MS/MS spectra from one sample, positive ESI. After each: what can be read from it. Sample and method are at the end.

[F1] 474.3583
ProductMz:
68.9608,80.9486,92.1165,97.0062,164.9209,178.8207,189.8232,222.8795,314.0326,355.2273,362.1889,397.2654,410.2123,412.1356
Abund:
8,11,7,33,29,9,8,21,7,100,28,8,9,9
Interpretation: Tentative composition C29H48NO4+. Much of the strong signal is not assigned to this ion. Retention time: 5.2 min. Collision energy 27.5.

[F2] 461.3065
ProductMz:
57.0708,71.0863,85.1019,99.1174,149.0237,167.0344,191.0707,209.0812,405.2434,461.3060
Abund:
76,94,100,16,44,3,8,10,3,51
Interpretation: Small ions: 149.0237 C8H5O3+, 99.1174 C7H15+, 85.1019 C6H13+, 71.0863 C5H11+. Often a marker: 149.0237 (phthalate); isomers are possible. Formula: undetermined. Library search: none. The spectrum may be mixed. Retention time: 8.0 min. Collision energy 27.5.

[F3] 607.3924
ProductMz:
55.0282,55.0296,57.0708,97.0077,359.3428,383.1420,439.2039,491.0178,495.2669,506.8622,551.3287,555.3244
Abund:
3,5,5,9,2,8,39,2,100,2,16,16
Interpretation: Likely formula C38H55O4P ([M+H]+, ion C38H56O4P+). Likely class: Organic phosphoric acids and derivatives. Retention time: 9.1 min. Collision energy 27.5.
Candidates for C38H55O4P [M+H]+, with the chance of each: 0.16 CC(C)(C)c1ccc(OP(=O)(Oc2ccc(C(C)(C)C)cc2C(C)(C)C)Oc2ccc(C(C)(C)C)cc2C(C)(C)C)cc1 (in silico) | 0.04 (2-tert-butylphenyl) bis(2,4-ditert-butylphenyl) phosphate, CC(C)(C)c1ccc(OP(=O)(Oc2ccccc2C(C)(C)C)Oc2ccc(C(C)(C)C)cc2C(C)(C)C)c(C(C)(C)C)c1 | 0.80 something else
Peaks: 57.0708 = C4H9+ | 383.1420 = C22H24O4P+ | 439.2039 = C26H32O4P+ | 495.2669 = C30H40O4P+

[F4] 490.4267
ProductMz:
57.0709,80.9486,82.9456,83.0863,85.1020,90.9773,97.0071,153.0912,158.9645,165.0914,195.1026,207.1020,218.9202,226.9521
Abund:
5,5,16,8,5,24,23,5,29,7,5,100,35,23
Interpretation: [M+NH4]+ of C31H52O3: alpha-TOCHOPHERYL ACETATE, CC(=O)Oc1c(C)c(C)c2c(c1C)CCC(C)(CCCC(C)CCCC(C)CCCC(C)C)O2, or an isomer much like it. Much of the strong signal is not assigned to this ion. Retention time: 10.4 min. Collision energy 27.5.

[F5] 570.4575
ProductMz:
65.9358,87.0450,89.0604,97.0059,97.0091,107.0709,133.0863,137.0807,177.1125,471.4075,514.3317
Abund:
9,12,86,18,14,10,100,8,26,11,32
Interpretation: Likely formula C29H60O9 ([M+NH4]+, ion C29H64NO9+). Retention time: 10.7 min. Collision energy 27.5.
Candidates for C29H60O9 [M+NH4]+, with the chance of each: 0.12 CCCCCCCCCCCCCOCCOCCOCCOCCOCCOCCOCCOCCO | 0.10 CCCCCCCCCCCC(C)OCCOCCOCCOCCOCCOCCOCCOCCO | 0.05 CCCCCCCCCCOCCOCCOCCOCCOCCOCCOCCOCCOC(C)C | 0.03 CC(C)CCCCCCCCCCOCCOCCOCCOCCOCCOCCOCCOCCO | 0.70 something else
Peaks: 87.0450 = C4H7O2+ | 89.0604 = C4H9O2+ | 107.0709 = C4H11O3+ | 133.0863 = C6H13O3+ | 137.0807 = C5H13O4+ | 177.1125 = C8H17O4+ | 471.4075 = C28H55O5+ (loss of CH9NO4)

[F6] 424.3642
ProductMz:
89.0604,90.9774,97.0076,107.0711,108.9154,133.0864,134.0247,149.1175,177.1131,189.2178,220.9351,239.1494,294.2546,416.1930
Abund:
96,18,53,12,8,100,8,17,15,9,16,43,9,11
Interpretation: Likely Laureth-5, CCCCCCCCCCCCOCCOCCOCCOCCOCCO or a close isomer (C22H46O6, [M+NH4]+). Likely class: Organooxygen compounds. Retention time: 10.7 min. Collision energy 27.5.
Candidates for C22H46O6 [M+NH4]+, with the chance of each: 0.46 Laureth-5, CCCCCCCCCCCCOCCOCCOCCOCCOCCO | 0.17 CCCCCCCCCCC(C)OCCOCCOCCOCCOCCO | 0.09 CCCCCCCCCC(CC)OCCOCCOCCOCCOCCO | 0.04 CCCCCCCC(CCCC)OCCOCCOCCOCCOCCO | 0.24 something else
Peaks: 107.0711 = C4H11O3+ | 149.1175 = C7H17O3+ | 239.1494 = C10H23O6+

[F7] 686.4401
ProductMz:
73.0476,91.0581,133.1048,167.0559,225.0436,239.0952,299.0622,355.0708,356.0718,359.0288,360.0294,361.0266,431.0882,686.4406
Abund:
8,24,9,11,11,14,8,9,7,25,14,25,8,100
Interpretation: Formula: undetermined. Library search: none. The spectrum may be mixed. Retention time: 12.2 min. Collision energy 27.5.

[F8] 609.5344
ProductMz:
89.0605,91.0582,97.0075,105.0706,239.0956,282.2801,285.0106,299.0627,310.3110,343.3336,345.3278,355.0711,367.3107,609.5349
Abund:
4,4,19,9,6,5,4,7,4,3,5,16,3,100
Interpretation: Small ions: 105.0706 C8H9+, 89.0605 C4H9O2+. Often a marker: 89.0605 (polyethylene glycol unit); isomers are possible. Formula: undetermined. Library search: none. Retention time: 12.6 min. Collision energy 27.5.

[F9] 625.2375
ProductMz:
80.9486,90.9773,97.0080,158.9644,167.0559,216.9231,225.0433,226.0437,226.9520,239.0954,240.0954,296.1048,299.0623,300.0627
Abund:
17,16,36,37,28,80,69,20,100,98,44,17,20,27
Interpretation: Formula: undetermined. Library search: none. Retention time: 12.7 min. Collision energy 27.5.

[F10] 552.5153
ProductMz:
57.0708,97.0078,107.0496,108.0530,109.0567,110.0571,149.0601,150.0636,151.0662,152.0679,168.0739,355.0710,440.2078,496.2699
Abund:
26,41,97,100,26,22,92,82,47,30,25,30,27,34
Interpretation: Small ions: 107.0496 C7H7O+. Formula: undetermined. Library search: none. Retention time: 13.0 min. Collision energy 27.5.

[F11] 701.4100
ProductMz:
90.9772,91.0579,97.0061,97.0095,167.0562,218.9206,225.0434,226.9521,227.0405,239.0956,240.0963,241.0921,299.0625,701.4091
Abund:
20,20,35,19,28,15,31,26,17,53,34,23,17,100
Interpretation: Tentative composition C42H63KO4P+. Another ion of the same compound would help confirm this. Retention time: 14.2 min. Collision energy 27.5.

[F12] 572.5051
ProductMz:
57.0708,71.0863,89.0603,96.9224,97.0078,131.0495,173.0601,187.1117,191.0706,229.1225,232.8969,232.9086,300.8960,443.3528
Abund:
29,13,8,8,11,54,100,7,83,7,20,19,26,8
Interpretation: Small ions: 89.0603 C4H9O2+, 71.0863 C5H11+. Formula: undetermined. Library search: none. Retention time: 15.2 min. Collision energy 27.5.

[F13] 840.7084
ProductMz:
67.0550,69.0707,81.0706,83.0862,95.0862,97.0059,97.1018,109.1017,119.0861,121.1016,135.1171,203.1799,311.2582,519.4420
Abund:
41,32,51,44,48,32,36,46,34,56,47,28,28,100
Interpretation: Likely formula C53H90O6 ([M+NH4]+, ion C53H94NO6+). Likely class: Glycerolipids. Retention time: 16.9 min. Collision energy 27.5.
Peaks: 67.0550 = C5H7+ | 69.0707 = C5H9+ | 81.0706 = C6H9+ | 83.0862 = C6H11+ | 95.0862 = C7H11+ | 97.1018 = C7H13+ | 109.1017 = C8H13+ | 119.0861 = C9H11+ | 121.1016 = C9H13+ | 135.1171 = C10H15+ | 203.1799 = C15H23+ | 519.4420 = C33H59O4+

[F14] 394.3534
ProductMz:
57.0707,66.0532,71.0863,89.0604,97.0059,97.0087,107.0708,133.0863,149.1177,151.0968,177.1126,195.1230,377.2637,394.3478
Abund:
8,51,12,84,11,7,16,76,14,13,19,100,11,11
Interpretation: Likely formula C21H44O5 ([M+NH4]+, ion C21H48NO5+). Likely class: Organooxygen compounds. Retention time: 17.5 min. Collision energy 27.5.
Candidates for C21H44O5 [M+NH4]+, with the chance of each: 0.23 2-[2-[2-(2-tridecoxyethoxy)ethoxy]ethoxy]ethanol, CCCCCCCCCCCCCOCCOCCOCCOCCO | 0.04 CCCCCCCCCCCC(C)OCCOCCOCCOCCO (in silico) | 0.73 something else
Peaks: 57.0707 = C4H9+ | 71.0863 = C5H11+ | 107.0708 = C4H11O3+ | 149.1177 = C7H17O3+ | 151.0968 = C6H15O4+ | 195.1230 = C8H19O5+

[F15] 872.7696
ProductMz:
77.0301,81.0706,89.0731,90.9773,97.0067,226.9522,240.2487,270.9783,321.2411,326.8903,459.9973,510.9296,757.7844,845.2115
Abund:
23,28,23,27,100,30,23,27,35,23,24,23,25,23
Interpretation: Tentative composition C55H102NO6+. A better scan would help confirm this. Much of the strong signal is not assigned to this ion. Retention time: 18.3 min. Collision energy 27.5.

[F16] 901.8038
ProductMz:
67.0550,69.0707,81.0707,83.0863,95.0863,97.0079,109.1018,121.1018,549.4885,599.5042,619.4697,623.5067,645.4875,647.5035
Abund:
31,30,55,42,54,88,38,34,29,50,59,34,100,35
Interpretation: Tentative composition C57H106NO6+. The selected precursor is its M+1 isotope peak. Retention time: 19.5 min. Collision energy 27.5.

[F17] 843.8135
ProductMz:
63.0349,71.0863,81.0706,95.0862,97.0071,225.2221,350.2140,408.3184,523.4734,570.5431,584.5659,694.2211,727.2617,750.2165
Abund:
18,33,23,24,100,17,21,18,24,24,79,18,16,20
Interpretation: Small ions: 95.0862 C7H11+, 81.0706 C6H9+, 71.0863 C5H11+. Formula: undetermined. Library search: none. Retention time: 20.5 min. Collision energy 27.5.

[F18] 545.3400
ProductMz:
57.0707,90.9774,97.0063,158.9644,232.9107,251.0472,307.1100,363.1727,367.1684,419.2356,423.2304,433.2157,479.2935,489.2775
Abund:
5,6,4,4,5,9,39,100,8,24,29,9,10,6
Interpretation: Candidate ion formulas, none certain: C32H50O5P+ (72% of fragment height). If right, neutral C32H49O5P, [M+H]+. If C32H50O5P+: fragments: 489.2775 C28H42O5P+, 479.2935 C27H44O5P+, 433.2157 C24H34O5P+, 423.2304 C23H36O5P+, 419.2356 C24H36O4P+, 367.1684 C19H28O5P+, 363.1727 C20H28O4P+, 307.1100 C16H20O4P+, 251.0472 C12H12O4P+, 97.0063 CH6O3P+, 57.0707 C4H9+. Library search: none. Retention time: 22.4 min. Collision energy 27.5.

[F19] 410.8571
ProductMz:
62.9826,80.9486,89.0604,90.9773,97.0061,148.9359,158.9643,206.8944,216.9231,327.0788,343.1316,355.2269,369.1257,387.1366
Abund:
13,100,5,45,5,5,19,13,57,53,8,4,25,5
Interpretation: Reads as salt cluster ion (C4H4O8Cl2Na7+). Retention time: 23.4 min. Collision energy 27.5.

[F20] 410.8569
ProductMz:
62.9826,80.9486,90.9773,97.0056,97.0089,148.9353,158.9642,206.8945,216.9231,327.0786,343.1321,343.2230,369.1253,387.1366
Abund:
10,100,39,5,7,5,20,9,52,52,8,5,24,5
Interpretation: Reads as salt cluster ion (C4H4O8Cl2Na7+). Retention time: 24.1 min. Collision energy 27.5.

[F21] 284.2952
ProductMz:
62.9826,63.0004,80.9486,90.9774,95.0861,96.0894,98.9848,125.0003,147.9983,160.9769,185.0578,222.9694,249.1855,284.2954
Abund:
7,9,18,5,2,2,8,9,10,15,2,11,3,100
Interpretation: Tentative composition C18H38NO+. May be an in-source fragment. The spectrum may be mixed. Retention time: 24.3 min. Collision energy 27.5.

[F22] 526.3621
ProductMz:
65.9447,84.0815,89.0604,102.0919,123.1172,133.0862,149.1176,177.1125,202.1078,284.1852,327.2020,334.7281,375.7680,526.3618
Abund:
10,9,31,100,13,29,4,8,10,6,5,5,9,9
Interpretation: Small ions: 133.0862 C6H13O3+, 123.1172 C9H15+, 102.0919 C5H12NO+, 89.0604 C4H9O2+, 84.0815 C5H10N+. Often a marker: 133.0862 (polyethylene glycol unit), 89.0604 (polyethylene glycol unit); isomers are possible. Formula: undetermined. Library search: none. Retention time: 26.6 min. Collision energy 27.5.

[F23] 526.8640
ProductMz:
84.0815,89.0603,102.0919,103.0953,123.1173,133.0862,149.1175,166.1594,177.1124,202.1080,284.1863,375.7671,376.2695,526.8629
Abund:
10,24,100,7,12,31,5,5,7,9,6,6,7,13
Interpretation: Small ions: 166.1594 C11H20N+, 133.0862 C6H13O3+, 123.1173 C9H15+, 102.0919 C5H12NO+, 89.0603 C4H9O2+, 84.0815 C5H10N+. Often a marker: 133.0862 (polyethylene glycol unit), 89.0603 (polyethylene glycol unit); isomers are possible. Formula: undetermined. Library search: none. The spectrum may be mixed. Retention time: 26.6 min. Collision energy 27.5.

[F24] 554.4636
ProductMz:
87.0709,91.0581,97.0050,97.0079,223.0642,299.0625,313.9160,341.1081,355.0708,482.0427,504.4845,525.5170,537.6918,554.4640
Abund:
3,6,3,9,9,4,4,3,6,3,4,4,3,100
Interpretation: Tentative composition C29H64NO8+. This spectrum alone may not be enough to confirm it. Retention time: 30.2 min. Collision energy 27.5.

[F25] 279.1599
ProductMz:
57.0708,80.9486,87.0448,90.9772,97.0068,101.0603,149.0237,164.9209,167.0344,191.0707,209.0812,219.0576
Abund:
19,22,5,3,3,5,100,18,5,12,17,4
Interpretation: [M+H]+ of C16H22O4; a weak lead is Dibutyl phthalate, CCCCOC(=O)c1ccccc1C(=O)OCCCC or something close to it. Retention time: 34.0 min. Collision energy 27.5.
Candidates for C16H22O4 [M+H]+, with the chance of each: 0.65 Dibutyl phthalate, CCCCOC(=O)c1ccccc1C(=O)OCCCC | 0.07 Diisobutyl phthalate, CC(C)COC(=O)c1ccccc1C(=O)OCC(C)C | 0.28 something else
Peaks: 57.0708 = C4H9+ | 87.0448 = C4H7O2+ | 101.0603 = C5H9O2+ | 149.0237 = C8H5O3+ | 167.0344 = C8H7O4+ | 191.0707 = C11H11O3+ (loss of C5H12O) | 209.0812 = C11H13O4+ (loss of C5H10)

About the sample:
Source: Homo sapiens
Acquired on: Thermo Q Exactive Orbitrap
Run details: material: Adipocyte spheroids; treatment: adipogenic differentiation cocktail; time: day 6; extract: hexane phase; strain: TERT-hWA; method: hexane phase; reversed phase C18; positive mode
Project: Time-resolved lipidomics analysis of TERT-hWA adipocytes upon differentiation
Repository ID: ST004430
